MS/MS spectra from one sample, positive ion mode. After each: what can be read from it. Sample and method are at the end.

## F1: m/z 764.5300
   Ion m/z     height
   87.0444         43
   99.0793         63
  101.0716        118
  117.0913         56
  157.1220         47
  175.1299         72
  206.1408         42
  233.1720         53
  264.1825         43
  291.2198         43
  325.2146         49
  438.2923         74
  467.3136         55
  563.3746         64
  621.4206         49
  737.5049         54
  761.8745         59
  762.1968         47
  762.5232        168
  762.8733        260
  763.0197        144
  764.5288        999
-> Small ions: 117.0913 C6H13O2+, 101.0716 C4H9N2O+, 87.0444 C4H7O2+. Elutes at 9.2 min.

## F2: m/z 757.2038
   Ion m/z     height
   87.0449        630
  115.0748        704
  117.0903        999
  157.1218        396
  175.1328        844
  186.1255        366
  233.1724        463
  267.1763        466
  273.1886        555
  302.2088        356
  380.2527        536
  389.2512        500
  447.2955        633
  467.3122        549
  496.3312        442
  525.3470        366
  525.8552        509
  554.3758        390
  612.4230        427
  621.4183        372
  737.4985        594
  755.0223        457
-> Tentative composition C30H45O18S2+. Elutes at 9.2 min.

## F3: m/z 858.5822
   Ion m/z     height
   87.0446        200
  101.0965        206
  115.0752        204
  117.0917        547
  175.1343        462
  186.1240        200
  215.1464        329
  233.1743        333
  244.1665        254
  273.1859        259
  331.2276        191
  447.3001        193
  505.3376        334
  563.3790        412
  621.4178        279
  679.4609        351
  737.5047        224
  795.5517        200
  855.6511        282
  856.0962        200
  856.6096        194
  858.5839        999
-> Small ions: 117.0917 C6H13O2+, 101.0965 C6H13O+, 87.0446 C4H7O2+. Elutes at 9.2 min.

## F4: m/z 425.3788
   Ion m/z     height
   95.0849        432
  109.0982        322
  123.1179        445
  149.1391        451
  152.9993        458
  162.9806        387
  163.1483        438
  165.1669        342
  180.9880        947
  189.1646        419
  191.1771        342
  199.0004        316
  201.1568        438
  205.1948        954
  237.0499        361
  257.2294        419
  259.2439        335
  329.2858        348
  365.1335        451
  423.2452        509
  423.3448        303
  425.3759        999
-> Tentative composition C30H49O+. Much of the strong signal is not assigned to this ion. Elutes at 9.3 min.

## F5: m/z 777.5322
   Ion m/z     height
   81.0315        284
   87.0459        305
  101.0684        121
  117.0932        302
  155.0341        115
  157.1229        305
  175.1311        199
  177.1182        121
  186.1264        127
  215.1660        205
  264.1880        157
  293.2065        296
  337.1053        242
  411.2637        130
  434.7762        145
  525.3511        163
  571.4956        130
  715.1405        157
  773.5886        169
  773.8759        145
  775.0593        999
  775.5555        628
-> Small ions: 157.1229 C9H17O2+, 155.0341 C7H7O4+. Elutes at 9.3 min.

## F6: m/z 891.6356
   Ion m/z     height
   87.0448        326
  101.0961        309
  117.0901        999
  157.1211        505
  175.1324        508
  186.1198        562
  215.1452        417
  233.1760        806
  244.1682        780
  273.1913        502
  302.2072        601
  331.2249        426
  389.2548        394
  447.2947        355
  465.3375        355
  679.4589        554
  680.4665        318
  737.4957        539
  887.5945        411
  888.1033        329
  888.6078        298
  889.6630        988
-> Small ions: 101.0961 C6H13O+, 87.0448 C4H7O2+. Elutes at 9.3 min.

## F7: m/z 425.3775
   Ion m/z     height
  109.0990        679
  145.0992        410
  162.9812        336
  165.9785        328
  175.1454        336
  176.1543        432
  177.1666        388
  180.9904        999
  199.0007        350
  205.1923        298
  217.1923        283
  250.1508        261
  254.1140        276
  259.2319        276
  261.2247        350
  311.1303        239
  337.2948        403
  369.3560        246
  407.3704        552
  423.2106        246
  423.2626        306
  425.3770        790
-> Composition C30H49O+; not identified further. A better scan would help confirm this. Much of the strong signal is not assigned to this ion. Elutes at 9.3 min.

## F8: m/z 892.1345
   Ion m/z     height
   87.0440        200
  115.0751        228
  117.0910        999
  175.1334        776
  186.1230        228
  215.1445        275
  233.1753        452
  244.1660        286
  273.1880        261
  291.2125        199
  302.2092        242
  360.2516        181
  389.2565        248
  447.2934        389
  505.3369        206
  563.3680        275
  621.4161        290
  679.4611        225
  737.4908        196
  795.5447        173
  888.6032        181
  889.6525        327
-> Small ions: 117.0910 C6H13O2+, 87.0440 C4H7O2+. Elutes at 9.3 min.

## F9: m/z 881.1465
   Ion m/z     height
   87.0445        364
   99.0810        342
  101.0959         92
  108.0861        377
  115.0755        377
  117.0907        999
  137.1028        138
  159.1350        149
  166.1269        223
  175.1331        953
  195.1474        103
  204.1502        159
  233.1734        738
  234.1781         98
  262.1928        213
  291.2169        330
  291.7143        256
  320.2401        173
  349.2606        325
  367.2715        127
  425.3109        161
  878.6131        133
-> Small ions: 115.0755 C6H11O2+, 99.0810 C6H11O+, 87.0445 C4H7O2+. Elutes at 9.3 min.

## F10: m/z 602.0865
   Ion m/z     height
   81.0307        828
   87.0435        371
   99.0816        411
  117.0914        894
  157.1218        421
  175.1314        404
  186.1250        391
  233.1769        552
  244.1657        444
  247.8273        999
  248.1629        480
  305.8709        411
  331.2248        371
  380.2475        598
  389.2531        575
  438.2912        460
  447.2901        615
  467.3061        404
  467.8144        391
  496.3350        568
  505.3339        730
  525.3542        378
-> Small ions: 117.0914 C6H13O2+, 87.0435 C4H7O2+. Elutes at 9.3 min.

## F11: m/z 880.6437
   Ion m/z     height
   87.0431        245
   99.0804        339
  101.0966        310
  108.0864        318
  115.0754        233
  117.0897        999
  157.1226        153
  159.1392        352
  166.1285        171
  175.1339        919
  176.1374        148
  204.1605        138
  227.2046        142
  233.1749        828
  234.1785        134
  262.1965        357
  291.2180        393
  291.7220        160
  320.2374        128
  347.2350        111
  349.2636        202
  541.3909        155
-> Small ions: 157.1226 C9H17O2+, 115.0754 C6H11O2+, 101.0966 C6H13O+, 99.0804 C6H11O+, 87.0431 C4H7O2+. Elutes at 9.3 min.

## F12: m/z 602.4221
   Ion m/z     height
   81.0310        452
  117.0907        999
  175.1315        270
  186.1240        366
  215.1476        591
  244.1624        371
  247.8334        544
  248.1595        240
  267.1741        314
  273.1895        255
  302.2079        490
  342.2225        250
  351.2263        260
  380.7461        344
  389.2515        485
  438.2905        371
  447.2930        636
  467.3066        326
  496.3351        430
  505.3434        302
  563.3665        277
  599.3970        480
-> Unknown. Elutes at 9.3 min.

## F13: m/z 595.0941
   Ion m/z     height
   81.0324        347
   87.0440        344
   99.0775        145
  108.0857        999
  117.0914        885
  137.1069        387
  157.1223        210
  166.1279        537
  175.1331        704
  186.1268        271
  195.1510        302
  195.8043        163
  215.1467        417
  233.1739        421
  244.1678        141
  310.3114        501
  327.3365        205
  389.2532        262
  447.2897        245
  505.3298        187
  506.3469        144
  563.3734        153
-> Small ions: 157.1223 C9H17O2+, 137.1069 C8H13N2+, 117.0914 C6H13O2+, 87.0440 C4H7O2+. Elutes at 9.4 min.

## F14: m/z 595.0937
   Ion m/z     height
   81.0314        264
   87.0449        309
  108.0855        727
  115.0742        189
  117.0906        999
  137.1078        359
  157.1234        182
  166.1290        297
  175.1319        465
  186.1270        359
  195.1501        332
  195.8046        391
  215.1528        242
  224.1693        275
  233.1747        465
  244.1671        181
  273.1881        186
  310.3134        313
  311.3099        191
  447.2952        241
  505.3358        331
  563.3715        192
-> Small ions: 137.1078 C8H13N2+, 87.0449 C4H7O2+. Elutes at 9.4 min.

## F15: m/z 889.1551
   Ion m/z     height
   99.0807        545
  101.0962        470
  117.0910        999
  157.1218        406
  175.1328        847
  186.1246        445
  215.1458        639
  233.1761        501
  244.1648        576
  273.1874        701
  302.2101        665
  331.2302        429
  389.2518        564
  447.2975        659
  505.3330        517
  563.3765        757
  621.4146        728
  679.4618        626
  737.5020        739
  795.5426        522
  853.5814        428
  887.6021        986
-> Small ions: 117.0910 C6H13O2+, 101.0962 C6H13O+, 99.0807 C6H11O+. Elutes at 9.4 min.

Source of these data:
Organism: Homo sapiens
Acquired on: maXis
Material: feces
Study: Danone fermentation study
Accession: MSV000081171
